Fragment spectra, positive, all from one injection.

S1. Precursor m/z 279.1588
57.070(23) C4H9+
149.023(100) C8H5O3+ loss of C8H18O
167.033(3)
205.085(2)
Assignment: [M+H]+ of C16H22O4; a weak lead is Dibutyl phthalate, CCCCOC(=O)c1ccccc1C(=O)OCCCC or something close to it. Class: Benzene and substituted derivatives.
Chance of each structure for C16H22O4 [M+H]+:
Dibutyl phthalate, CCCCOC(=O)c1ccccc1C(=O)OCCCC: 0.55
Diisobutyl phthalate, CC(C)COC(=O)c1ccccc1C(=O)OCC(C)C: 0.11
other: 0.34

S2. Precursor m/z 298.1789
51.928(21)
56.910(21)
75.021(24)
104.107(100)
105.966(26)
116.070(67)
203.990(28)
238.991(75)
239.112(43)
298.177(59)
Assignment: Formula: undetermined. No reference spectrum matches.

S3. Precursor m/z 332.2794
83.085(15) C6H11+
95.085(21) C7H11+
109.101(19) C8H13+
121.101(18) C9H13+
135.116(82) C10H15+ loss of C8H23NO4
149.060(13)
149.132(13) C11H17+ loss of C7H21NO4
153.127(29) C10H17O+ loss of C8H21NO3
191.179(100)
209.189(16)
Assignment: Best ion formula, uncertain: C18H38NO4+.

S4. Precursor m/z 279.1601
57.070(27) C4H9+
149.023(100) C8H5O3+ loss of C8H18O
158.922(3)
164.930(6)
167.034(3)
180.903(13)
Assignment: [M+H]+ of C16H22O4; a weak lead is Dibutyl phthalate, CCCCOC(=O)c1ccccc1C(=O)OCCCC or something close to it. Class: Benzene and substituted derivatives.
Chance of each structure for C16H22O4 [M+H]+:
Dibutyl phthalate, CCCCOC(=O)c1ccccc1C(=O)OCCCC: 0.54
Diisobutyl phthalate, CC(C)COC(=O)c1ccccc1C(=O)OCC(C)C: 0.11
other: 0.35

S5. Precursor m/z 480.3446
70.925(8)
86.096(12) C5H12N+
104.107(31) C5H14NO+
207.798(10)
240.100(10)
264.824(12)
339.289(17) C21H39O3+ loss of C3H12NO3P
437.868(10)
480.343(100) C24H51NO6P+ precursor
Assignment: Likely the lipid LPC O-16:1 (C24H50NO6P, [M+H]+).

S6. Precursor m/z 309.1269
76.021(14) C2H6NS+
162.021(14) C5H8NO3S+ loss of C10H13N
163.025(14) C8H5NO3+•
174.058(67) C7H12NO2S+ (piece *CC1NC(C(=O)O)C(C)(C)S1)
177.101(13) C10H13N2O+ loss of C5H8O2S
179.048(28)
180.051(25) C8H8N2O3+•
234.061(15)
263.120(16) C14H19N2OS+ loss of CH2O2
309.125(100) C15H21N2O3S+ precursor
Assignment: Likely benzylpenilloic acid, CC1(C)SC(CNC(=O)Cc2ccccc2)NC1C(=O)O (C15H20N2O3S, [M+H]+). Class: Carboxylic acids and derivatives.
Chance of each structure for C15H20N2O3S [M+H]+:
benzylpenilloic acid, CC1(C)SC(CNC(=O)Cc2ccccc2)NC1C(=O)O: 0.75
other: 0.25

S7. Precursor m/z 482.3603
104.107(100) C5H14NO+
107.877(5)
118.862(7)
184.073(9) C5H15NO4P+
223.064(13)
224.063(6)
225.062(7)
301.061(6)
357.067(8)
482.358(64) C24H53NO6P+ precursor
Assignment: C24H53NO6P+; most likely C24H52NO6P as [M+H]+. No structure assigned. Class: Glycerophospholipids.

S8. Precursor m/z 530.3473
52.988(19)
119.839(26)
133.101(100) C10H13+
149.096(25) C10H13O+
171.101(29) C9H15O3+
189.111(46) C9H17O4+
341.992(31)
Assignment: C31H48NO6+; most likely C31H44O6 as [M+NH4]+. No structure assigned.

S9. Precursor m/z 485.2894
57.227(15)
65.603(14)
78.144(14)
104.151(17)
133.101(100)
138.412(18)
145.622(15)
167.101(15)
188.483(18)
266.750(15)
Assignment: Likely CCCc1ccc(C2OC(C(O)CO)C3OC(c4ccc(CCC)cc4)OC(CCC)C3O2)cc1 (C29H40O6, [M+H]+). Much of the strong signal is not assigned to this ion.

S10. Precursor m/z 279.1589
57.070(15) C4H9+
149.023(100) C8H5O3+ loss of C8H18O
205.086(3)
Assignment: [M+H]+ of C16H22O4; a weak lead is Dibutyl phthalate, CCCCOC(=O)c1ccccc1C(=O)OCCCC or something close to it. Class: Benzene and substituted derivatives.
Chance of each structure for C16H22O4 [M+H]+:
Dibutyl phthalate, CCCCOC(=O)c1ccccc1C(=O)OCCCC: 0.52
Diisobutyl phthalate, CC(C)COC(=O)c1ccccc1C(=O)OCC(C)C: 0.12
other: 0.36

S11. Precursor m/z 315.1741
51.152(4)
63.414(4)
70.381(5)
84.648(4)
85.325(4)
91.054(10) C7H7+
94.736(4)
117.070(100) C9H9+ loss of C14H14O
121.333(4)
207.909(4)
Assignment: Best ion formula, uncertain: C23H23O+.

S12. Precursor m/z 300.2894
53.937(4)
79.913(4)
114.905(4)
118.887(4)
124.146(5)
133.086(4)
157.819(5)
252.270(5)
282.278(100) C18H36NO+ loss of H2O
Assignment: A weak lead: SPB 18:1;O2, C18H37NO2, [M+H]+.

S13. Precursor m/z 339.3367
58.888(1)
84.081(21) C5H10N+
102.101(2)
114.091(3) C6H12NO+
142.948(6)
302.928(2)
320.205(2)
339.335(100) C21H43N2O+ precursor
Assignment: Best ion formula, uncertain: C21H43N2O+.

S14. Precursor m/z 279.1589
57.070(23) C4H9+
149.023(100) C8H5O3+ loss of C8H18O
167.033(3)
Assignment: [M+H]+ of C16H22O4; a weak lead is Dibutyl phthalate, CCCCOC(=O)c1ccccc1C(=O)OCCCC or something close to it. Class: Benzene and substituted derivatives.
Chance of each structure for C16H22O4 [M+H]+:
Dibutyl phthalate, CCCCOC(=O)c1ccccc1C(=O)OCCCC: 0.55
Diisobutyl phthalate, CC(C)COC(=O)c1ccccc1C(=O)OCC(C)C: 0.11
other: 0.34

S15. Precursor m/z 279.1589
57.070(21) C4H9+
149.023(100) C8H5O3+ loss of C8H18O
167.034(3)
205.086(2)
Assignment: [M+H]+ of C16H22O4; a weak lead is Dibutyl phthalate, CCCCOC(=O)c1ccccc1C(=O)OCCCC or something close to it. Class: Benzene and substituted derivatives.
Chance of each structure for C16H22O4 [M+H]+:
Dibutyl phthalate, CCCCOC(=O)c1ccccc1C(=O)OCCCC: 0.55
Diisobutyl phthalate, CC(C)COC(=O)c1ccccc1C(=O)OCC(C)C: 0.11
other: 0.34

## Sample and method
Organism or sample type: Homo sapiens
Acquired on: Thermo Q Exactive Orbitrap
Preparation in this study: Monophasic extraction of cell plates with butanol-methanol 1:1; reversed-phase Acquity CSH C18 (100 x 2.1 mm, 1.7 um) on Q Exactive Orbitrap, positive mode.
Strain: CWR22res
Extract: butanol-methanol 1:1
Genotype: THEM6 overexpression
Material: prostate cancer cells
Sample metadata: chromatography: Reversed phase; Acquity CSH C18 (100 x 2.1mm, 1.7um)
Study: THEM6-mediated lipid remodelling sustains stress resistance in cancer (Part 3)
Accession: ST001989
